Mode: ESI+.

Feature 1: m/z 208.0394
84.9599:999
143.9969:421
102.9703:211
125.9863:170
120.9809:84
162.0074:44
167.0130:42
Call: Probably not a sample metabolite as such: calcium adduct ion, CaC7H10N3O2+. (p = 0.80). Eluted at 3.9 min.

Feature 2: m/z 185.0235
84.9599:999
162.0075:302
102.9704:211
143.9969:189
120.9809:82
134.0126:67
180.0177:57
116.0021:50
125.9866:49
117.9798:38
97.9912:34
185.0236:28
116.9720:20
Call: Probably not a sample metabolite as such: calcium adduct ion, CaC5H9N2O3+. (p = 0.93). Eluted at 3.9 min.

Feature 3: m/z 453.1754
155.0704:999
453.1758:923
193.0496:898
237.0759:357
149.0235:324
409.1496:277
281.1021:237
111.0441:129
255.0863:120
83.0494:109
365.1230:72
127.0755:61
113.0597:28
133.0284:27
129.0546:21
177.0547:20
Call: [M+H]+ of C22H28O10; a weak lead is O=C1CCCCC(=O)OCCOCCOC(=O)c2cccc(c2)C(=O)OCCOCCO1 or something close to it. (p = 0.51). Eluted at 3.9 min.
Ranked candidates for C22H28O10 [M+H]+: O=C1CCCCC(=O)OCCOCCOC(=O)c2ccccc2C(=O)OCCOCCO1: 0.30; O=C1CCCCC(=O)OCCOCCOC(=O)c2cccc(c2)C(=O)OCCOCCO1: 0.23; O=C1CCCCC(=O)OCCOCCOC(=O)c2ccc(cc2)C(=O)OCCOCCO1 (in silico): 0.03; none of these: 0.44
Peak assignments: 453.1758 C22H29O10+ precursor; 409.1496 C20H25O9+ loss of C2H4O; 365.1230 C18H21O8+ loss of C4H8O2; 281.1021 C14H17O6+; 255.0863 C12H15O6+; 237.0759 C12H13O5+; 193.0496 C10H9O4+; 155.0704 C8H11O3+; 149.0235 C8H5O3+; 127.0755 C7H11O2+; 111.0441 C6H7O2+; 83.0494 C5H7O+

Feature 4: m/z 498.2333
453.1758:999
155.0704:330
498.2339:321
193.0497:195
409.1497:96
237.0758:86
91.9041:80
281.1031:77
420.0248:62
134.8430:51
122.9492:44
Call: Losses from the precursor: C2H7N to 453.1758. Ranked ion formulas (unconfirmed): C24H36NO10+ (score 0.59, explains 75%). Assuming C24H36NO10+: main product ions: 453.1758 C22H29O10+, 409.1497 C20H25O9+, 281.1031 C14H17O6+, 237.0758 C12H13O5+, 193.0497 C10H9O4+, 155.0704 C8H11O3+. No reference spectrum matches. Eluted at 3.9 min.

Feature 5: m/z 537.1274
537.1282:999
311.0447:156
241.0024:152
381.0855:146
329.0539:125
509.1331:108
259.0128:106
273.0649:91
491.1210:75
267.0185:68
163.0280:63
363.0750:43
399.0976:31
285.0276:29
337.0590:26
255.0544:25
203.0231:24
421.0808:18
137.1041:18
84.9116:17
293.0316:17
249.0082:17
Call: Losses from the precursor: CO to 509.1331, CH2O2 to 491.1210. Ranked ion formulas (unconfirmed): C21H29O14S+ (score 0.54, explains 89%). The first would be C21H28O14S as [M+H]+. Assuming C21H29O14S+: fragments: 509.1331 C20H29O13S+, 491.1210 C20H27O12S+, 421.0808 C16H21O11S+, 399.0976 C14H23O11S+, 381.0855 C14H21O10S+, 363.0750 C14H19O9S+, 337.0590 C12H17O9S+, 329.0539 C10H17O10S+, 293.0316 C10H13O8S+, 285.0276 C8H13O9S+, 273.0649 C8H17O8S+, 259.0128 C6H11O9S+, 255.0544 C8H15O7S+, 249.0082 C4H9O12+, 241.0024 C6H9O8S+, 203.0231 C4H11O7S+. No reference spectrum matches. Eluted at 3.9 min.

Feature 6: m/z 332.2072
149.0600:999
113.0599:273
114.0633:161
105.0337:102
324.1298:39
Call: Ion formula probably C16H30NO6+. Another ion of the same compound would help confirm this. (p = 0.80). Eluted at 4.0 min.
Peak assignments: 149.0600 C9H9O2+; 113.0599 C6H9O2+; 105.0337 C7H5O+

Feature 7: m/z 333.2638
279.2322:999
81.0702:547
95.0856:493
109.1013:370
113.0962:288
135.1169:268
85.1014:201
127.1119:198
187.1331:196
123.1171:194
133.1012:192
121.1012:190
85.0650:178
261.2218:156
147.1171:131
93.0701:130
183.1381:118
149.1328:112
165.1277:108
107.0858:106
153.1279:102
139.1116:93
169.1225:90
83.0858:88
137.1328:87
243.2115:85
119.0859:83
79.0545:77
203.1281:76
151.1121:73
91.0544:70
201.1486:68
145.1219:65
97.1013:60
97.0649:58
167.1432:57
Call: C18H37O5+; most likely C18H36O5 as [M+H]+. No structure assigned. (p = 1.00). Eluted at 4.1 min.
Ranked candidates for C18H36O5 [M+H]+: 9,11,12-trihydroxyoctadecanoic acid, CCCCCCC(O)C(O)CC(O)CCCCCCCC(=O)O: 0.09; 10,11,12-trihydroxyoctadecanoic acid, CCCCCCC(O)C(O)C(O)CCCCCCCCC(=O)O: 0.06; 9,10,12-trihydroxyoctadecanoic acid, CCCCCCC(O)CC(O)C(O)CCCCCCCC(=O)O: 0.05; none of these: 0.80
Peak assignments: 279.2322 C18H31O2+ loss of 3 H2O; 261.2218 C18H29O+ loss of H8O4; 243.2115 C18H27+ loss of H10O5; 203.1281 C10H19O4+; 201.1486 C11H21O3+; 187.1331 C10H19O3+; 183.1381 C11H19O2+; 169.1225 C10H17O2+; 167.1432 C11H19O+; 165.1277 C11H17O+; 153.1279 C10H17O+; 151.1121 C10H15O+; 149.1328 C11H17+; 147.1171 C11H15+; 145.1219 C8H17O2+; 139.1116 C9H15O+; 137.1328 C10H17+; 135.1169 C10H15+; 133.1012 C10H13+; 127.1119 C8H15O+; 123.1171 C9H15+; 121.1012 C9H13+; 119.0859 C9H11+; 113.0962 C7H13O+; 109.1013 C8H13+; 107.0858 C8H11+; 97.1013 C7H13+; 97.0649 C6H9O+; 95.0856 C7H11+; 93.0701 C7H9+; 91.0544 C7H7+; 85.1014 C6H13+; 85.0650 C5H9O+; 83.0858 C6H11+; 81.0702 C6H9+; 79.0545 C6H7+

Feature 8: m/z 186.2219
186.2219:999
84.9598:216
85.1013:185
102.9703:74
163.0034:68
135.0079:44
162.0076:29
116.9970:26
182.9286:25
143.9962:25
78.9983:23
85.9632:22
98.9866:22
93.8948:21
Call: Composition C12H28N+; not identified further. Eluted at 4.2 min.

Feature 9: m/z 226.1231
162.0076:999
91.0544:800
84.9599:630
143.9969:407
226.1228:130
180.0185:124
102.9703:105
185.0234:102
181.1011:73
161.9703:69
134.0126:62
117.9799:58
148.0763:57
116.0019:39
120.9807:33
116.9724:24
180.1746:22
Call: Ion formula probably C15H16NO+. Some main peaks are unassigned, so the spectrum may be mixed. Eluted at 4.2 min.

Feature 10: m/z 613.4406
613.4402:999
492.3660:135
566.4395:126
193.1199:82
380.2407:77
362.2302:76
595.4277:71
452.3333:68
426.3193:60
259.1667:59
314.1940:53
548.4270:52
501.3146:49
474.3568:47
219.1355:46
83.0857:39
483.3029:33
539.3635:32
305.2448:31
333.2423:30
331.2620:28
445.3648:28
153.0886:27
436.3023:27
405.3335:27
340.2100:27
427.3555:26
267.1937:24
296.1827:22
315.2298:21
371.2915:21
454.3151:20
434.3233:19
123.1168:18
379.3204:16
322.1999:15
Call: No formula scored well. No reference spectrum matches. Eluted at 4.3 min.

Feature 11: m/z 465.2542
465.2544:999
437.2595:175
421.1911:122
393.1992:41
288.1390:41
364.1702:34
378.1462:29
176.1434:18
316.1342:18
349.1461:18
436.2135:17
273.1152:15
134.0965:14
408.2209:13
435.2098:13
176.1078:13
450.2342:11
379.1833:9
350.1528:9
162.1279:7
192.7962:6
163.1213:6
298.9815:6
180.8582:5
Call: Losses from the precursor: CO to 437.2595. Ranked ion formulas (unconfirmed): C31H33N2O2+ (score 0.35, explains 75%); C23H37N4O4S+ (score 0.09, explains 85%). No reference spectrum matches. Eluted at 4.3 min.

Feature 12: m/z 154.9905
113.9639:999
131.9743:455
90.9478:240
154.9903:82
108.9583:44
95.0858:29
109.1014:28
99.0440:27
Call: Probably not a sample metabolite as such: iron adduct ion, FeC4H7N2O+. (p = 0.92). Eluted at 4.3 min.

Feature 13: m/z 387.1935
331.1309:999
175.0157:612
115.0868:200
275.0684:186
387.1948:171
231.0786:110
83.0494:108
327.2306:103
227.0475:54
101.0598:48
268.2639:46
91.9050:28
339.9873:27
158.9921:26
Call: Ion formula probably C21H27N2O5+. A better scan would help confirm this. (p = 0.70). Eluted at 4.4 min.
Peak assignments: 387.1948 C21H27N2O5+ precursor; 331.1309 C17H19N2O5+ loss of C4H8; 115.0868 C5H11N2O+; 101.0598 C5H9O2+; 83.0494 C5H7O+

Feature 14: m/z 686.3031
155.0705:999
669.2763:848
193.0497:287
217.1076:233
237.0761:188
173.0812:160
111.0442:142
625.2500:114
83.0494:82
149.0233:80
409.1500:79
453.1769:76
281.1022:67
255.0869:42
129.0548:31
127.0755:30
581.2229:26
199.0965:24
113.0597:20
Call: C32H48NO15+; most likely C32H44O15 as [M+NH4]+. No structure assigned. Likely class: Carboxylic acids and derivatives. (p = 0.88). Eluted at 4.4 min.
Ranked candidates for C32H44O15 [M+NH4]+: O=C1CCCCC(=O)OCCOCCOC(=O)c2ccc(cc2)C(=O)OCCOCCOC(=O)CCCCC(=O)OCCOCCO1 (in silico): 0.06; O=C1CCCCC(=O)OCCOCCOC(=O)c2ccccc2C(=O)OCCOCCOC(=O)CCCCC(=O)OCCOCCO1 (in silico): 0.05; O=C1CCCCC(=O)OCCOCCOC(=O)c2cccc(c2)C(=O)OCCOCCOC(=O)CCCCC(=O)OCCOCCO1 (in silico): 0.04; none of these: 0.85
Peak assignments: 669.2763 C32H45O15+ loss of NH3; 625.2500 C30H41O14+ loss of C2H7NO; 453.1769 C22H29O10+; 409.1500 C20H25O9+; 281.1022 C14H17O6+; 255.0869 C12H15O6+; 237.0761 C12H13O5+; 217.1076 C10H17O5+; 193.0497 C10H9O4+; 173.0812 C8H13O4+; 155.0705 C8H11O3+; 149.0233 C8H5O3+; 111.0442 C6H7O2+; 83.0494 C5H7O+

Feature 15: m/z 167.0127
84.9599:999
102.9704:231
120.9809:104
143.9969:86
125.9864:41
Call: Reads as inorganic or metal-containing ion. (p = 0.80). Eluted at 4.4 min.

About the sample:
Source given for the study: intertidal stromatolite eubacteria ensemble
MS platform: Q Exactive
Preparation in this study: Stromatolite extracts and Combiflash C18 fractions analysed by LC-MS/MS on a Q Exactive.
Setting: intertidal pool
Project: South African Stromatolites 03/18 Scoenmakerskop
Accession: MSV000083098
